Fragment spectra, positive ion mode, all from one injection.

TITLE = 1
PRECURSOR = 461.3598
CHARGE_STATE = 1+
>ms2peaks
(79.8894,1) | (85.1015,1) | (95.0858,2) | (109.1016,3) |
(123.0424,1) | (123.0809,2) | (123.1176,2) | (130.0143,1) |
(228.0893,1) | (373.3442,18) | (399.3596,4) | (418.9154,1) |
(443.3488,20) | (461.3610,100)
Best ion formula, uncertain: C27H50NaO4+. Observed at 669 s.
Peaks:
m/z 85.1015 C6H13+
m/z 95.0858 C7H11+
m/z 109.1016 C8H13+
m/z 123.0424 C5H8NaO2+
m/z 123.1176 C9H15+
m/z 373.3442 C24H46NaO+ (loss of C3H4O3)
m/z 399.3596 C26H48NaO+ (loss of CH2O3)
m/z 461.3610 C27H50NaO4+ (precursor)

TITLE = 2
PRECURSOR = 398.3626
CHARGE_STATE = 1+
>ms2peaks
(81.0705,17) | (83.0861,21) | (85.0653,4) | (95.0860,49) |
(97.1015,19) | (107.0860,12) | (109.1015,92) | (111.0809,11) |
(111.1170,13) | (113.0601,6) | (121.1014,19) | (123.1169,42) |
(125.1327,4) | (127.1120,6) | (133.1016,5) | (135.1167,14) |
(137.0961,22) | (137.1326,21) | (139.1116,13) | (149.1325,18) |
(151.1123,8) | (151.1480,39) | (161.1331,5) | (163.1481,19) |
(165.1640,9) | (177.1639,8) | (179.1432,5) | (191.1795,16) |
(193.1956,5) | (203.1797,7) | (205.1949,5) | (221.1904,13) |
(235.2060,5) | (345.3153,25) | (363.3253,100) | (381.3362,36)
C24H48NO3+; most likely C24H44O3 as [M+NH4]+. No structure assigned. Observed at 664 s.
Peaks:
m/z 81.0705 C6H9+
m/z 83.0861 C6H11+
m/z 85.0653 C5H9O+
m/z 95.0860 C7H11+
m/z 97.1015 C7H13+
m/z 107.0860 C8H11+
m/z 109.1015 C8H13+
m/z 111.0809 C7H11O+
m/z 111.1170 C8H15+
m/z 113.0601 C6H9O2+
m/z 123.1169 C9H15+
m/z 125.1327 C9H17+
m/z 127.1120 C8H15O+
m/z 133.1016 C10H13+
m/z 135.1167 C10H15+
m/z 137.1326 C10H17+
m/z 139.1116 C9H15O+
m/z 149.1325 C11H17+
m/z 151.1123 C10H15O+
m/z 151.1480 C11H19+
m/z 161.1331 C12H17+
m/z 163.1481 C12H19+
m/z 165.1640 C12H21+
m/z 177.1639 C13H21+
m/z 179.1432 C12H19O+
m/z 191.1795 C14H23+
m/z 193.1956 C14H25+
m/z 203.1797 C15H23+
m/z 205.1949 C15H25+
m/z 345.3153 C24H41O+ (loss of 2 H2O + NH3)
m/z 381.3362 C24H45O3+ (loss of NH3)

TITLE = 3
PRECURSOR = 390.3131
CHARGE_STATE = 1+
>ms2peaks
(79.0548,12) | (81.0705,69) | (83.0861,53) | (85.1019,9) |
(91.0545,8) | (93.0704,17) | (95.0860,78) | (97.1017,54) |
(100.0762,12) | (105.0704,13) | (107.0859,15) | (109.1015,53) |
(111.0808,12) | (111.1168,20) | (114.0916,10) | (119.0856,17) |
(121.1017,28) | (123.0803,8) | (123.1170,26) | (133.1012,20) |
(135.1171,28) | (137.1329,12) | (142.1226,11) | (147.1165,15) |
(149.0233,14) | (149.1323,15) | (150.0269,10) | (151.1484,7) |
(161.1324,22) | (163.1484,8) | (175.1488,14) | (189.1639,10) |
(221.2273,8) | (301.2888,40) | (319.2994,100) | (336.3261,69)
By mass alone: 163.1484 C12H19+, 161.1324 C12H17+, 151.1484 C11H19+, 149.0233 C8H5O3+, 142.1226 C8H16NO+, 137.1329 C10H17+, 135.1171 C10H15+, 133.1012 C10H13+, 123.1170 C9H15+, 119.0856 C9H11+, 114.0916 C6H12NO+, 111.1168 C8H15+, 111.0808 C7H11O+, 109.1015 C8H13+, 107.0859 C8H11+, 105.0704 C8H9+, 100.0762 C5H10NO+, 97.1017 C7H13+, 95.0860 C7H11+, 93.0704 C7H9+, 91.0545 C7H7+, 83.0861 C6H11+, 81.0705 C6H9+, 79.0548 C6H7+. Observed at 662 s.

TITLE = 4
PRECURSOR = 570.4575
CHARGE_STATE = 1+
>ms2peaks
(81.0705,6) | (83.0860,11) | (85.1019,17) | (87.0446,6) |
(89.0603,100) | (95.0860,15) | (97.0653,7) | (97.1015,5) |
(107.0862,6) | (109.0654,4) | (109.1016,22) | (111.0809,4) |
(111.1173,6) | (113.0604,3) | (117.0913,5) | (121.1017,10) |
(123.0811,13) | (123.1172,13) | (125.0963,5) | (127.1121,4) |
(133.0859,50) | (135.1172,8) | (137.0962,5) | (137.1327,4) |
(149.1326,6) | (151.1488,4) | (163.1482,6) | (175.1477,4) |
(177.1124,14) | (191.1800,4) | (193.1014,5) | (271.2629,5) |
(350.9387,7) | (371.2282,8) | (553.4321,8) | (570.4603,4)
C29H64NO9+; most likely C29H60O9 as [M+NH4]+. No structure assigned. Class: Organooxygen compounds. This scan alone may not settle the call. Observed at 660 s.
Peaks:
m/z 81.0705 C6H9+
m/z 83.0860 C6H11+
m/z 85.1019 C6H13+
m/z 87.0446 C4H7O2+
m/z 89.0603 C4H9O2+
m/z 95.0860 C7H11+
m/z 97.0653 C6H9O+
m/z 97.1015 C7H13+
m/z 107.0862 C8H11+
m/z 109.1016 C8H13+
m/z 111.0809 C7H11O+
m/z 111.1173 C8H15+
m/z 117.0913 C6H13O2+
m/z 123.1172 C9H15+
m/z 125.0963 C8H13O+
m/z 127.1121 C8H15O+
m/z 133.0859 C6H13O3+
m/z 135.1172 C10H15+
m/z 149.1326 C11H17+
m/z 151.1488 C11H19+
m/z 163.1482 C12H19+
m/z 177.1124 C8H17O4+
m/z 191.1800 C14H23+
m/z 193.1014 C15H13+
m/z 271.2629 C17H35O2+
m/z 371.2282 C16H35O9+
m/z 553.4321 C29H61O9+ (loss of NH3)
m/z 570.4603 C29H64NO9+ (precursor)
Chance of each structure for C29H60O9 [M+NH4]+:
CCCCCCCCCCCCCOCCOCCOCCOCCOCCOCCOCCOCCO: 0.30
CC(C)CCCCCCCCCCOCCOCCOCCOCCOCCOCCOCCOCCO: 0.06
other: 0.64

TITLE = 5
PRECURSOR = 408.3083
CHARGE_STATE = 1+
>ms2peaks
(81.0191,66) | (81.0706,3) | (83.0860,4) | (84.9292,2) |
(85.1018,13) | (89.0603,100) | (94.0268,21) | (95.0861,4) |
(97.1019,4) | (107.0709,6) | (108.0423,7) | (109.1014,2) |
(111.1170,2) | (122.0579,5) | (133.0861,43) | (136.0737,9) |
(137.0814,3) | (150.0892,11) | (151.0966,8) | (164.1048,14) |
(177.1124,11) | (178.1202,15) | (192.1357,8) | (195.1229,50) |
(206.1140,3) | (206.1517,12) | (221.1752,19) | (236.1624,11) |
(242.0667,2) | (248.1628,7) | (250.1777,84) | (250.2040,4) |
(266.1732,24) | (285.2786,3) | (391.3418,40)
Best ion formula, uncertain: C22H43NNaO4+. Observed at 677 s.
Peaks:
m/z 81.0191 CH5O4+
m/z 83.0860 C6H11+
m/z 85.1018 C6H13+
m/z 94.0268 C3H5NNaO+
m/z 97.1019 C7H13+
m/z 107.0709 C4H11O3+
m/z 108.0423 C4H7NNaO+
m/z 122.0579 C5H9NNaO+
m/z 136.0737 C6H11NNaO+
m/z 150.0892 C7H13NNaO+
m/z 151.0966 C6H15O4+
m/z 164.1048 C8H15NNaO+
m/z 178.1202 C9H17NNaO+
m/z 192.1357 C10H19NNaO+
m/z 206.1517 C11H21NNaO+
m/z 221.1752 C11H25O4+
m/z 236.1624 C12H23NNaO2+
m/z 248.1628 C13H23NNaO2+
m/z 250.1777 C13H25NNaO2+
m/z 266.1732 C13H25NNaO3+

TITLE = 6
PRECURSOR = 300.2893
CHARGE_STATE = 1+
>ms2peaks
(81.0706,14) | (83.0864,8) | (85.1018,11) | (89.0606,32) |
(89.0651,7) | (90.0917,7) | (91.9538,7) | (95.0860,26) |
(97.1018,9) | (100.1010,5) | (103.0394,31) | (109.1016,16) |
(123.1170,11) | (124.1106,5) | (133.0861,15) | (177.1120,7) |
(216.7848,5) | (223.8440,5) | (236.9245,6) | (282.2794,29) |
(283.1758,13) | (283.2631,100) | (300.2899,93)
Tentatively Palmitoylethanolamide, CCCCCCCCCCCCCCCC(=O)NCCO or a related isomer (C18H37NO2, [M+H]+). Observed at 654 s.
Peaks:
m/z 81.0706 C6H9+
m/z 83.0864 C6H11+
m/z 85.1018 C6H13+
m/z 90.0917 C4H12NO+
m/z 95.0860 C7H11+
m/z 97.1018 C7H13+
m/z 109.1016 C8H13+
m/z 123.1170 C9H15+
m/z 282.2794 C18H36NO+ (loss of H2O)
m/z 283.2631 C18H35O2+ (loss of NH3)
m/z 300.2899 C18H38NO2+ (precursor)
Chance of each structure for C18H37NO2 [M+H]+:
Palmitoylethanolamide, CCCCCCCCCCCCCCCC(=O)NCCO: 0.30
2-aminoethyl hexadecanoate, CCCCCCCCCCCCCCCC(=O)OCCN: 0.03
N-(3-hydroxypropyl)pentadecanamide, CCCCCCCCCCCCCCC(=O)NCCCO: 0.03
other: 0.64

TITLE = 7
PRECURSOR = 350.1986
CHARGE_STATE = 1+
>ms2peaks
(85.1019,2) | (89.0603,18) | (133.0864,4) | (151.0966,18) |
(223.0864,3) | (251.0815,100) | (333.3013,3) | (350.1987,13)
By mass alone: 151.0966 C6H15O4+, 89.0603 C4H9O2+. Often a marker: 89.0603 (polyethylene glycol unit); isomers are possible. Observed at 667 s.

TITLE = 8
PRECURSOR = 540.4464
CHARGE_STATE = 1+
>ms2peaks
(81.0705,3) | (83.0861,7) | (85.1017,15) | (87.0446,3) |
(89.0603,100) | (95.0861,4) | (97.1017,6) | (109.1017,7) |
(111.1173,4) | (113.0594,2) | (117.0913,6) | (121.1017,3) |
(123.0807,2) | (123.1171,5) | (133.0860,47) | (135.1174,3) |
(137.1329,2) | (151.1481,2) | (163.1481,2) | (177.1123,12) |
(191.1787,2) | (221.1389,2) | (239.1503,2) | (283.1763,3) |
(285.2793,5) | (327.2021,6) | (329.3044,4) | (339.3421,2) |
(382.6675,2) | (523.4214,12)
Tentatively CCCCCCCCCCCCCCOCCOCCOCCOCCOCCOCCOCCO or a related isomer (C28H58O8, [M+NH4]+). Class: Organooxygen compounds. Observed at 675 s.
Peaks:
m/z 83.0861 C6H11+
m/z 85.1017 C6H13+
m/z 95.0861 C7H11+
m/z 97.1017 C7H13+
m/z 109.1017 C8H13+
m/z 117.0913 C6H13O2+
m/z 123.1171 C9H15+
m/z 285.2793 C18H37O2+
m/z 327.2021 C14H31O8+
m/z 523.4214 C28H59O8+ (loss of NH3)
Chance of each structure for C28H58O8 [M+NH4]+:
CCCCCCCCCCCCCCOCCOCCOCCOCCOCCOCCOCCO: 0.51
other: 0.49

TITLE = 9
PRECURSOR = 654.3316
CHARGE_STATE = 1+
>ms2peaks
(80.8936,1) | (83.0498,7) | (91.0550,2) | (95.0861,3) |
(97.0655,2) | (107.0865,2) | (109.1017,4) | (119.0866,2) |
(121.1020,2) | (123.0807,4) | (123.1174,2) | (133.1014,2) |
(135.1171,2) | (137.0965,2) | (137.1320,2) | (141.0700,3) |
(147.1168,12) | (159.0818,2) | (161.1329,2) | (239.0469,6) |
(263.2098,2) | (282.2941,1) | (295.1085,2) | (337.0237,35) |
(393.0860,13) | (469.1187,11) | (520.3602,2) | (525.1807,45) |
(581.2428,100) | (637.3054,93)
Tentatively CC(C)(C)c1ccc(OP2(=O)OCC3(CO2)COP(=O)(Oc2ccc(C(C)(C)C)cc2C(C)(C)C)OC3)c(C(C)(C)C)c1 (C33H50O8P2, [M+NH4]+). Class: Organic phosphoric acids and derivatives. Observed at 659 s.
Peaks:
m/z 83.0498 C5H7O+
m/z 147.1168 C11H15+
m/z 239.0469 C11H12O4P+
m/z 337.0237 C11H15O8P2+
m/z 393.0860 C15H23O8P2+
m/z 469.1187 C21H27O8P2+
m/z 525.1807 C25H35O8P2+
m/z 581.2428 C29H43O8P2+ (loss of C4H11N)
m/z 637.3054 C33H51O8P2+ (loss of NH3)
Chance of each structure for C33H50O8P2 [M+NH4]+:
CC(C)(C)c1ccc(OP2(=O)OCC3(CO2)COP(=O)(Oc2ccc(C(C)(C)C)cc2C(C)(C)C)OC3)c(C(C)(C)C)c1: 0.66
other: 0.34

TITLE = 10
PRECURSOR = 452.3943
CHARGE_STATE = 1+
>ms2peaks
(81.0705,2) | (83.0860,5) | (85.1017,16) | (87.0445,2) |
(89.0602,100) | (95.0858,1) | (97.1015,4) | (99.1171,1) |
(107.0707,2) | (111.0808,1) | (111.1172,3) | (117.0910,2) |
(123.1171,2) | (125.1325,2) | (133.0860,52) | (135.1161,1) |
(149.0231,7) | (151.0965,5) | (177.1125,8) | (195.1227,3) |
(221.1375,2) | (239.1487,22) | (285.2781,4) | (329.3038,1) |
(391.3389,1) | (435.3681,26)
Tentatively CCCCCCCCCCCCCCOCCOCCOCCOCCOCCO or a related isomer (C24H50O6, [M+NH4]+). Class: Organooxygen compounds. Observed at 675 s.
Peaks:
m/z 83.0860 C6H11+
m/z 85.1017 C6H13+
m/z 97.1015 C7H13+
m/z 151.0965 C6H15O4+
m/z 239.1487 C10H23O6+
m/z 435.3681 C24H51O6+ (loss of NH3)
Chance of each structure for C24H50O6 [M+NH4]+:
CCCCCCCCCCCCCCOCCOCCOCCOCCOCCO: 0.54
other: 0.46

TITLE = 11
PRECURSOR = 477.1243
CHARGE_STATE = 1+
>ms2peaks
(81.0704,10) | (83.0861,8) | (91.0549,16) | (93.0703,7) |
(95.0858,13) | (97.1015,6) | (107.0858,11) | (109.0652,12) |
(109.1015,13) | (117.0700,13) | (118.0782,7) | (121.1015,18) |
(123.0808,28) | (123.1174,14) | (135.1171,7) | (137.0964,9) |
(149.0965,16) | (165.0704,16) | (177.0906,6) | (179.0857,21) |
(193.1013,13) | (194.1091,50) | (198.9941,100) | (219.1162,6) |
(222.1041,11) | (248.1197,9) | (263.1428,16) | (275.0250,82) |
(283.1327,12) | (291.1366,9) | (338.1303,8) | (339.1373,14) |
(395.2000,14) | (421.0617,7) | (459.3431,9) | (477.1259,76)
Candidate ion formulas, none certain: C23H26ClN2O5S+ (score 0.17, explains 96%). By mass alone: 165.0704 C13H9+, 149.0965 C10H13O+, 135.1171 C10H15+, 123.1174 C9H15+, 117.0700 C9H9+, 109.1015 C8H13+, 109.0652 C7H9O+, 107.0858 C8H11+, 97.1015 C7H13+, 95.0858 C7H11+, 93.0703 C7H9+, 91.0549 C7H7+, 83.0861 C6H11+, 81.0704 C6H9+. Often a marker: 91.0549 (benzyl or tropylium); isomers are possible. Observed at 653 s.

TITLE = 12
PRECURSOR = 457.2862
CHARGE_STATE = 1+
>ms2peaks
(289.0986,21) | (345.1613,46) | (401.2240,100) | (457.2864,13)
C28H42O3P+; most likely C28H41O3P as [M+H]+. No structure assigned. Observed at 683 s.
Peaks:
m/z 289.0986 C16H18O3P+
m/z 345.1613 C20H26O3P+
m/z 401.2240 C24H34O3P+ (loss of C4H8)
m/z 457.2864 C28H42O3P+ (precursor)
Chance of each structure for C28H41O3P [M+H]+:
CC(C)(C)c1cc(C(C)(C)C)c2op(O)oc3c(C(C)(C)C)cc(C(C)(C)C)cc3c2c1: 0.27
other: 0.73

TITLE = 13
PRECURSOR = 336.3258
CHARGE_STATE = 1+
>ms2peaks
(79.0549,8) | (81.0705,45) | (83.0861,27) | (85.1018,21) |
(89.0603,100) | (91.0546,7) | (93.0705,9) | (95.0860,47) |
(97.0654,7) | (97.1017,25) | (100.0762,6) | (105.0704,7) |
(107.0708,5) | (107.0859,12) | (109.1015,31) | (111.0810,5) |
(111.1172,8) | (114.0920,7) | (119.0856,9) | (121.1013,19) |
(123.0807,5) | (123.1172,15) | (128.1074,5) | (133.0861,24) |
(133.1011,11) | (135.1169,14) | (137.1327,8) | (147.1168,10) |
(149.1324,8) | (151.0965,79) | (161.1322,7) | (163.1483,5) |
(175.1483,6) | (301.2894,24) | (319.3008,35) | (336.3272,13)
Best ion formula, uncertain: C22H42NO+. Observed at 653 s.
Peaks:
m/z 79.0549 C6H7+
m/z 81.0705 C6H9+
m/z 83.0861 C6H11+
m/z 85.1018 C6H13+
m/z 91.0546 C7H7+
m/z 93.0705 C7H9+
m/z 95.0860 C7H11+
m/z 97.0654 C6H9O+
m/z 97.1017 C7H13+
m/z 100.0762 C5H10NO+
m/z 105.0704 C8H9+
m/z 107.0859 C8H11+
m/z 109.1015 C8H13+
m/z 111.0810 C7H11O+
m/z 111.1172 C8H15+
m/z 114.0920 C6H12NO+
m/z 119.0856 C9H11+
m/z 123.1172 C9H15+
m/z 128.1074 C7H14NO+
m/z 133.1011 C10H13+
m/z 135.1169 C10H15+
m/z 137.1327 C10H17+
m/z 147.1168 C11H15+
m/z 149.1324 C11H17+
m/z 161.1322 C12H17+
m/z 163.1483 C12H19+
m/z 175.1483 C13H19+
m/z 301.2894 C22H37+ (loss of H2O + NH3)
m/z 319.3008 C22H39O+ (loss of NH3)
m/z 336.3272 C22H42NO+ (precursor)

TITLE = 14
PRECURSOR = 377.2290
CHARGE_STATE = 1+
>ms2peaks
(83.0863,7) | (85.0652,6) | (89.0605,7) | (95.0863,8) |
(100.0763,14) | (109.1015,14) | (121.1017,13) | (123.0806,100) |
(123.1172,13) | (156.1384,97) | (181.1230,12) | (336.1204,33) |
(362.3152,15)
By mass alone: 156.1384 C9H18NO+, 123.1172 C9H15+, 109.1015 C8H13+, 100.0763 C5H10NO+, 85.0652 C5H9O+. Observed at 669 s.

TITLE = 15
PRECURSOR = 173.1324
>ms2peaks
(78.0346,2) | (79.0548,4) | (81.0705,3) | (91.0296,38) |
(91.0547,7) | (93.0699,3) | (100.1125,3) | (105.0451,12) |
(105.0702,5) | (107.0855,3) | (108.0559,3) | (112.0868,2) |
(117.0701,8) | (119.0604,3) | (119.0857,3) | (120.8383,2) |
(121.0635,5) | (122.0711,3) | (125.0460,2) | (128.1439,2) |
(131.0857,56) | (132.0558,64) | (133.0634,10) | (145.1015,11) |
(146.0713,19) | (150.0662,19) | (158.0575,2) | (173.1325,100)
Best ion formula, uncertain: C13H17+. Observed at 679 s.

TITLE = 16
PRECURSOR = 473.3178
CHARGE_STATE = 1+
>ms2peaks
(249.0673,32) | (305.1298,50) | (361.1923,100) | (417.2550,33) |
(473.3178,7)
C29H46O3P+; most likely C29H45O3P as [M+H]+. No structure assigned. Class: Benzene and substituted derivatives. Observed at 706 s.
Peaks:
m/z 249.0673 C13H14O3P+
m/z 305.1298 C17H22O3P+
m/z 417.2550 C25H38O3P+ (loss of C4H8)
m/z 473.3178 C29H46O3P+ (precursor)
Chance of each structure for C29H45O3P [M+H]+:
CC(C)(C)c1ccc(OP(C)(=O)Oc2ccc(C(C)(C)C)cc2C(C)(C)C)c(C(C)(C)C)c1: 0.25
bis(2,4-ditert-butylphenyl) methyl phosphite, COP(Oc1ccc(C(C)(C)C)cc1C(C)(C)C)Oc1ccc(C(C)(C)C)cc1C(C)(C)C: 0.14
Cc1cc(C(C)(C)C)c(OP(O)Oc2ccc(C(C)(C)C)cc2C(C)(C)C)c(C(C)(C)C)c1: 0.11
other: 0.50

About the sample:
Source given for the study: environmental samples
Mass spectrometer: Q Exactive
Method: positive mode
Project: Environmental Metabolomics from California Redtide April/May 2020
